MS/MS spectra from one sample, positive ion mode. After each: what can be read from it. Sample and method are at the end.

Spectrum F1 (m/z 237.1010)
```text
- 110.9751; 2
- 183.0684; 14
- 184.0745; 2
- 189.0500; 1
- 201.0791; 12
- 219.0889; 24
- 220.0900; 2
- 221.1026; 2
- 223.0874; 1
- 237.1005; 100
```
Losses from the precursor: 2 H2O to 201.0791, 3 H2O to 183.0684. tR 308 s.

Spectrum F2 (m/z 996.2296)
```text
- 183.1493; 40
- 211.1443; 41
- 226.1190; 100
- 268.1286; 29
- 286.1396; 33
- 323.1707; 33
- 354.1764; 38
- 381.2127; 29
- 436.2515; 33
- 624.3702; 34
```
Not annotated. tR 311 s.

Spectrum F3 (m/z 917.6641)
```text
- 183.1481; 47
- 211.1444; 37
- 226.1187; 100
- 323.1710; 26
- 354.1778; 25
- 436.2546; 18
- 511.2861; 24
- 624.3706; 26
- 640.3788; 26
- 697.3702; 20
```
No annotation. tR 311 s.

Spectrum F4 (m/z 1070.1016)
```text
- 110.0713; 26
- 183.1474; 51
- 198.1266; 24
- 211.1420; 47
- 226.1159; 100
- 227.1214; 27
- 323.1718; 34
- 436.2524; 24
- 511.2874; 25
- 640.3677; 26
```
Fragments with one fitting formula: 110.0713 C5H8N3+. Commonly read as 110.0713 (histidine immonium), though other structures fit. tR 322 s.

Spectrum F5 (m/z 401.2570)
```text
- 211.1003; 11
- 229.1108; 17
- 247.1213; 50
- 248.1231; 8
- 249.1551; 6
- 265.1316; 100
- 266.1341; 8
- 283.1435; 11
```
Formula candidates: C19H37N4O3S+, score 0.13. tR 367 s.

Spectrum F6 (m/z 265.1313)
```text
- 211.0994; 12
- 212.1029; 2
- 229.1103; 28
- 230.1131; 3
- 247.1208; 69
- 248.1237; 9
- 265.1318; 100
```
Formula candidates: C10H22N2O4P+, score 0.32. Losses from the precursor: H2O to 247.1208, 2 H2O to 229.1103, 3 H2O to 211.0994. tR 367 s.

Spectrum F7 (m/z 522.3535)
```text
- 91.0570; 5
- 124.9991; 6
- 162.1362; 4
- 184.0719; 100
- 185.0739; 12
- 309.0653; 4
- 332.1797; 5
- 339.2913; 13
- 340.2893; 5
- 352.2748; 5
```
Ion formula probably C26H53NO7P+. tR 398 s.

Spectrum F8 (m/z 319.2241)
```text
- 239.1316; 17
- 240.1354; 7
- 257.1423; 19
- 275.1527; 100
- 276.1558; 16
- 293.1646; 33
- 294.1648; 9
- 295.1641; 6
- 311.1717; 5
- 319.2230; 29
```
Ion formula C18H32NaO3+; adduct and structure open. Another ion of the same compound would help confirm this. Some main peaks are unassigned, so the spectrum may be mixed. tR 418 s.

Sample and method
Sample origin: Homo sapiens
Mass spectrometer: maXis
Sample metadata: material: breast milk; clinical group: healthy; extract: methanol-water (4:1); method: positive ESI, C18 RP-UPLC, maXis Impact, 10 uL injection
